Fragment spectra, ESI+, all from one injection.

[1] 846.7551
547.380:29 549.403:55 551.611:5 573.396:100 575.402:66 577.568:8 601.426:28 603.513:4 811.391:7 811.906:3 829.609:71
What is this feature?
Tentative composition C53H100NO6+. A better scan would help confirm this. Much of the strong signal is not assigned to this ion. Retention 1927 s.

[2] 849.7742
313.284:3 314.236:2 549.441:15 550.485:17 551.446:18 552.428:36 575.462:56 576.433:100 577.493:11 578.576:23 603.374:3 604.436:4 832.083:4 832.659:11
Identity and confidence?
Tentative composition C53H102NO6+. What was isolated is the M+1 isotope of that ion. Retention 1944 s.

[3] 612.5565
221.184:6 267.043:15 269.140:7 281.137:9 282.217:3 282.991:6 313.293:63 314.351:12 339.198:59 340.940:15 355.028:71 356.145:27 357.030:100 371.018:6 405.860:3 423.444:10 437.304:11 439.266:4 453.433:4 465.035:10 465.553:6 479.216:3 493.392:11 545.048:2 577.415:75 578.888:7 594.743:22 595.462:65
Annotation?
Tentative composition C37H74NO5+. A better scan would help confirm this. Much of the strong signal is not assigned to this ion. Retention 1945 s.

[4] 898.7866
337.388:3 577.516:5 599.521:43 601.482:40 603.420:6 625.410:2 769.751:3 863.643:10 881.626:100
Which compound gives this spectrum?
Tentative composition C57H104NO6+. Much of the strong signal is not assigned to this ion. Retention 1946 s.

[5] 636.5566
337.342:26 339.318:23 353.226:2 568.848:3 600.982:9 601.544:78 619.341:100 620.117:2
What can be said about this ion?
Tentative composition C39H74NO5+. A better scan would help confirm this. Much of the strong signal is not assigned to this ion. Retention 1953 s.

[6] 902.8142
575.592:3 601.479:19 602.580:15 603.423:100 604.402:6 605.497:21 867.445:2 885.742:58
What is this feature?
Tentative composition C57H108NO6+. Much of the strong signal is not assigned to this ion. Retention 1965 s.

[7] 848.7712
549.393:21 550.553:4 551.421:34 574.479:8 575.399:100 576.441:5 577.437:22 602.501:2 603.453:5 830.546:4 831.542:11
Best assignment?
Tentative composition C53H102NO6+. A better scan would help confirm this. Much of the strong signal is not assigned to this ion. Retention 1983 s.

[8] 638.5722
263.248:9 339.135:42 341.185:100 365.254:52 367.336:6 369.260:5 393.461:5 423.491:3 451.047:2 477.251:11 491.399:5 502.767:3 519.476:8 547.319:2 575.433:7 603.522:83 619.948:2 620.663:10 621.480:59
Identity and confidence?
Tentative composition C39H76NO5+. A better scan would help confirm this. Much of the strong signal is not assigned to this ion. Retention 1985 s.

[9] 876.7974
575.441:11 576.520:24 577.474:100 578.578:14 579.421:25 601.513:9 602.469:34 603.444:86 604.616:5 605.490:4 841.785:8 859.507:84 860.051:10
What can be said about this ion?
Tentative composition C55H106NO6+. A better scan would help confirm this. Much of the strong signal is not assigned to this ion. Retention 1993 s.

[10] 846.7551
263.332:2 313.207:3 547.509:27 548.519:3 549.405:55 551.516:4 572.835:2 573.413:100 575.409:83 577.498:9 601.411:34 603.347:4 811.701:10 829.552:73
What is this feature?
Tentative composition C53H100NO6+. A better scan would help confirm this. Much of the strong signal is not assigned to this ion. Retention 2002 s.

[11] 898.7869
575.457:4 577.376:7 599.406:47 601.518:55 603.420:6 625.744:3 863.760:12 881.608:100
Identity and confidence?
Tentative composition C57H104NO6+. Much of the strong signal is not assigned to this ion. Retention 2004 s.

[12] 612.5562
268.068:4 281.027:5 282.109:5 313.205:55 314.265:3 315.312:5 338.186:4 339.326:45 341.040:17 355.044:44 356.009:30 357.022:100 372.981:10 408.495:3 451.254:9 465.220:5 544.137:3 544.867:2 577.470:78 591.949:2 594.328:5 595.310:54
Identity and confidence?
Tentative composition C37H74NO5+. Much of the strong signal is not assigned to this ion. Retention 2006 s.

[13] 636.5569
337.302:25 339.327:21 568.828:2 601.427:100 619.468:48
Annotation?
Tentative composition C39H74NO5+. A better scan would help confirm this. Much of the strong signal is not assigned to this ion. Retention 2015 s.

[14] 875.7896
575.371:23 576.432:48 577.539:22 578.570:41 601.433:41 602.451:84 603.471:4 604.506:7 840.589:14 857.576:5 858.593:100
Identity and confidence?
Tentative composition C55H104NO6+. What was isolated is the M+1 isotope of that ion. Retention 2039 s.

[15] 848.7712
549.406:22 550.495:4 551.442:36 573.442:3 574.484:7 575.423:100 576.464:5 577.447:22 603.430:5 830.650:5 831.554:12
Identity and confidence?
Tentative composition C53H102NO6+. A better scan would help confirm this. Much of the strong signal is not assigned to this ion. Retention 2054 s.

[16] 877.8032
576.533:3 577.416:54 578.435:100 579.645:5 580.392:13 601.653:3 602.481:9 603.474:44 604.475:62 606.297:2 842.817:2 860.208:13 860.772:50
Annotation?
Tentative composition C55H106NO6+. What was isolated is the M+1 isotope of that ion. Retention 2056 s.

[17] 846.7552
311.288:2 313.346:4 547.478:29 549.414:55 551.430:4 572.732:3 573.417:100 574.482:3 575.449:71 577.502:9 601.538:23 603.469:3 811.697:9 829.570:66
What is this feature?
Tentative composition C53H100NO6+. A better scan would help confirm this. Retention 2068 s.
Peak assignments: 601.538: C36H73O6+; 551.430: C33H59O6+; 549.414: C33H57O6+

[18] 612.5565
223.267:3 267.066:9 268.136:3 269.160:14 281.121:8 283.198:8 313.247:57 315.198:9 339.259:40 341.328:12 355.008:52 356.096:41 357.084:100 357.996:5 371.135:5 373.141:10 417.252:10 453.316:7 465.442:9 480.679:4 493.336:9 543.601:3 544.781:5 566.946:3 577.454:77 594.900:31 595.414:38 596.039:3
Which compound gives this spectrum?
Tentative composition C37H74NO5+. A better scan would help confirm this. Much of the strong signal is not assigned to this ion. Retention 2071 s.

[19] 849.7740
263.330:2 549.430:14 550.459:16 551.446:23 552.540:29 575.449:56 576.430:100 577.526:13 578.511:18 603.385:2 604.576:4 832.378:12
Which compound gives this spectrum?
Tentative composition C53H102NO6+. What was isolated is the M+1 isotope of that ion. Retention 2075 s.

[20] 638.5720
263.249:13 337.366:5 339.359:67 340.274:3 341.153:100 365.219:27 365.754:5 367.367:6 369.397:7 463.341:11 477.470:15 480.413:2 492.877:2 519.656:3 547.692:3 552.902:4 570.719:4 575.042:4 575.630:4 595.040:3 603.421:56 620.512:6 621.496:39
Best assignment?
Tentative composition C39H76NO5+. A better scan would help confirm this. Retention 2097 s.

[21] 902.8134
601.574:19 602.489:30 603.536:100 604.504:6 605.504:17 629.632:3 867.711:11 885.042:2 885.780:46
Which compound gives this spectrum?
Tentative composition C57H108NO6+. Retention 2102 s.
Peak assignments: 603.536: C39H71O4+; 601.574: C37H77O5+

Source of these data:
Organism: Mus musculus
Acquired on: LTQ-FT Thermo Scientific
Material: hepatocyte lipid droplets
Method: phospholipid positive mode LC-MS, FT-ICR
Genotype: wild type
Treatment: fasted, normal chow diet
Study: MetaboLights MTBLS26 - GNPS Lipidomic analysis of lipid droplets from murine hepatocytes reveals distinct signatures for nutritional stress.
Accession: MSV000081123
